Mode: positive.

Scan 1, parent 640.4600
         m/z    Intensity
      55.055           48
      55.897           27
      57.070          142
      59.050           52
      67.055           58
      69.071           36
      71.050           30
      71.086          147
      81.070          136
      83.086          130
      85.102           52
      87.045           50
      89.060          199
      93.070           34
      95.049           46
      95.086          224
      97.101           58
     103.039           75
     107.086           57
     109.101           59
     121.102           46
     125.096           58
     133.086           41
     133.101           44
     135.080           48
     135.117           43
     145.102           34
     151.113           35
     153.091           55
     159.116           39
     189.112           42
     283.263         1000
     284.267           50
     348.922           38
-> [M+NH4]+ of C32H62O11; a weak lead is CCCCCCCCCCCCCCCC(=O)OCCOCCOCCOCCOCCOCCOCCOCC(=O)O or something close to it. A better scan would help confirm this. Eluted at 8.2 min.
Candidates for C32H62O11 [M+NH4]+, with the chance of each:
- CCCCCCCCCCCCCCCC(=O)OCCOCCOCCOCCOCCOCCOCCOCC(=O)O, p=59%
- none of these, p=41%
Peak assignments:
- 55.055 C4H7+
- 57.070 C4H9+
- 59.050 C3H7O+
- 67.055 C5H7+
- 71.086 C5H11+
- 81.070 C6H9+
- 83.086 C6H11+
- 85.102 C6H13+
- 87.045 C4H7O2+
- 89.060 C4H9O2+
- 95.049 C6H7O+
- 95.086 C7H11+
- 97.101 C7H13+
- 103.039 C4H7O3+
- 107.086 C8H11+
- 109.101 C8H13+
- 135.080 C9H11O+
- 135.117 C10H15+
- 153.091 C9H13O2+
- 189.112 C9H17O4+
- 283.263 C18H35O2+

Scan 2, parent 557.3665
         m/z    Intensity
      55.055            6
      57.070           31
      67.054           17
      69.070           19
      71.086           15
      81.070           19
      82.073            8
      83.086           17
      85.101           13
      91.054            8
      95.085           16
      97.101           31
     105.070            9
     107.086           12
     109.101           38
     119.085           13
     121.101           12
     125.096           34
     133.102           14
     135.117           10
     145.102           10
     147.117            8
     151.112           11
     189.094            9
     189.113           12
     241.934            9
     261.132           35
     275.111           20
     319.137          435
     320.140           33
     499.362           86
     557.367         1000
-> [M+Na]+ of C28H54O9; a weak lead is CCCCCCCCCCCCCCCC(=O)OCCOCCOCCOCCOCCOCC(=O)O or something close to it. A better scan would help confirm this. Eluted at 8.2 min.
Candidates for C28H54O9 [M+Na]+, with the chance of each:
- CCCCCCCCCCCCCCCC(=O)OCCOCCOCCOCCOCCOCC(=O)O, p=65%
- none of these, p=35%
Peak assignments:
- 57.070 C4H9+
- 69.070 C5H9+
- 81.070 C6H9+
- 97.101 C7H13+
- 109.101 C8H13+
- 261.132 C10H22NaO6+
- 275.111 C10H20NaO7+
- 319.137 C12H24NaO8+
- 557.367 C28H54NaO9+ (precursor)

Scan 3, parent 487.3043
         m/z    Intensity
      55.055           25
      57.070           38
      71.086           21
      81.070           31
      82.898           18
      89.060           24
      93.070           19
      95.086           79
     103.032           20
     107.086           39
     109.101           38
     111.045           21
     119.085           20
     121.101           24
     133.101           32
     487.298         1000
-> Tentative formulas, best first: C29H43O6+, score 0.79. Under C29H43O6+: fragments: 119.085 C9H11+, 111.045 C6H7O2+, 109.101 C8H13+, 107.086 C8H11+, 95.086 C7H11+, 93.070 C7H9+, 81.070 C6H9+, 71.086 C5H11+, 57.070 C4H9+, 55.055 C4H7+. Eluted at 8.2 min.

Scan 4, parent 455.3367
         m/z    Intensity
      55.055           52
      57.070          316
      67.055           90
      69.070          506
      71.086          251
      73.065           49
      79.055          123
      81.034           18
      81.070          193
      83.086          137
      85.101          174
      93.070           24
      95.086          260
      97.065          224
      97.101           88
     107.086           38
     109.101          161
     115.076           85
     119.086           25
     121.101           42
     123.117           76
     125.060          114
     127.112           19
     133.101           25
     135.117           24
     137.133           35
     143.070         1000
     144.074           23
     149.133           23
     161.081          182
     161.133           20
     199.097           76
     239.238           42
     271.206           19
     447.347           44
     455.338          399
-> Tentative formulas, best first: C26H47O6+, score 0.89. The first would be C26H46O6 as [M+H]+. Under C26H47O6+: peaks explained: 239.238 C16H31O+, 199.097 C10H15O4+, 161.081 C7H13O4+, 143.070 C7H11O3+, 125.060 C7H9O2+, 123.117 C9H15+, 115.076 C6H11O2+, 109.101 C8H13+, 97.101 C7H13+, 97.065 C6H9O+, 95.086 C7H11+, 85.101 C6H13+, 83.086 C6H11+, 81.070 C6H9+, 79.055 C6H7+, 73.065 C4H9O+, 71.086 C5H11+, 69.070 C5H9+, 67.055 C5H7+, 57.070 C4H9+, 55.055 C4H7+. Eluted at 8.2 min.

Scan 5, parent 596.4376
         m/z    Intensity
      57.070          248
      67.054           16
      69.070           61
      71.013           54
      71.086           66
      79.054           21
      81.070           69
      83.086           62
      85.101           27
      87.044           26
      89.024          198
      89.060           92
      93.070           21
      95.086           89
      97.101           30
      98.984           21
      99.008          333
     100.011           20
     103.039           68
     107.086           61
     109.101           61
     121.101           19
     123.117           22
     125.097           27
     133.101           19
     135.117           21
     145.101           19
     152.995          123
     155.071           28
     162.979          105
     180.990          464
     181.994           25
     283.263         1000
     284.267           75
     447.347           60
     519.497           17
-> Fragments with one fitting formula: 109.101 C8H13+, 107.086 C8H11+, 103.039 C4H7O3+, 99.008 C4H3O3+, 95.086 C7H11+, 89.060 C4H9O2+, 89.024 C3H5O3+, 83.086 C6H11+, 81.070 C6H9+, 71.086 C5H11+, 71.013 C3H3O2+, 69.070 C5H9+, 57.070 C4H9+. Eluted at 8.2 min.

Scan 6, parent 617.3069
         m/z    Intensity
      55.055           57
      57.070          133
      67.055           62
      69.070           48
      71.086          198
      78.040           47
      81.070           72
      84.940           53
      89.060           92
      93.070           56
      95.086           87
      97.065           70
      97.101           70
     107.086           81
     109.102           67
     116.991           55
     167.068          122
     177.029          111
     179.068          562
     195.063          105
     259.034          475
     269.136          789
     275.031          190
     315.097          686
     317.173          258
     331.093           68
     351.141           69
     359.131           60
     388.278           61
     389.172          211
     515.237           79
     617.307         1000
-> Fragments with one fitting formula: 109.102 C8H13+, 107.086 C8H11+, 97.101 C7H13+, 97.065 C6H9O+, 95.086 C7H11+, 93.070 C7H9+, 89.060 C4H9O2+, 81.070 C6H9+, 71.086 C5H11+, 69.070 C5H9+, 67.055 C5H7+, 57.070 C4H9+, 55.055 C4H7+. Eluted at 8.2 min.

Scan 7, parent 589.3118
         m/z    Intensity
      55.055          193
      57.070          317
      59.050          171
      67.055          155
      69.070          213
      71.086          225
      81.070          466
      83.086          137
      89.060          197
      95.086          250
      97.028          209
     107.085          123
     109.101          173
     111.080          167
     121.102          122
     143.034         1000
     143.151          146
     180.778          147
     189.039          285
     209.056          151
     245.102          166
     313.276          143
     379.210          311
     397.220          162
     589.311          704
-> Fragments with one fitting formula: 111.080 C7H11O+, 109.101 C8H13+, 107.085 C8H11+, 97.028 C5H5O2+, 95.086 C7H11+, 89.060 C4H9O2+, 83.086 C6H11+, 81.070 C6H9+, 71.086 C5H11+, 69.070 C5H9+, 67.055 C5H7+, 59.050 C3H7O+, 57.070 C4H9+, 55.055 C4H7+. Often a marker: 89.060 (polyethylene glycol unit); isomers are possible. Tentative formulas, best first: C31H45N2O9+, score 0.25. Eluted at 8.2 min.

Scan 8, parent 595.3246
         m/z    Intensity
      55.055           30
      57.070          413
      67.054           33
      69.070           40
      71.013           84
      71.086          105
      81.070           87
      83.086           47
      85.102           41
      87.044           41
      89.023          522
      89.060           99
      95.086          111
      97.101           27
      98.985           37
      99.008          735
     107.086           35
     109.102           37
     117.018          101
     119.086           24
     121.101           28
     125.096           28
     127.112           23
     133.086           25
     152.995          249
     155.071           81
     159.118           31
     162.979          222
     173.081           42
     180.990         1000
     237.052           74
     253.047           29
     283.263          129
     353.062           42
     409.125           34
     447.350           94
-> Ion formula probably C28H52O11P+. Eluted at 8.2 min.
Peak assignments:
- 57.070 C4H9+
- 69.070 C5H9+
- 71.013 C3H3O2+
- 71.086 C5H11+
- 81.070 C6H9+
- 83.086 C6H11+
- 85.102 C6H13+
- 87.044 C4H7O2+
- 89.023 C3H5O3+
- 89.060 C4H9O2+
- 95.086 C7H11+
- 99.008 C4H3O3+
- 117.018 C4H5O4+
- 152.995 C3H6O5P+
- 155.071 C8H11O3+
- 162.979 C4H4O5P+
- 173.081 C8H13O4+
- 180.990 C4H6O6P+
- 237.052 C8H14O6P+
- 283.263 C18H35O2+
- 353.062 C12H18O10P+

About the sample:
Species: Homo sapiens
MS platform: Q Exactive
Extract: 90% methanol
Method: C18 RP-UHPLC Q Exactive positive
Material: feces
Swab type: S3
Data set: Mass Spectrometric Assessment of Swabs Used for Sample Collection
Keywords: Swab, metabolomics, GNPS, feces
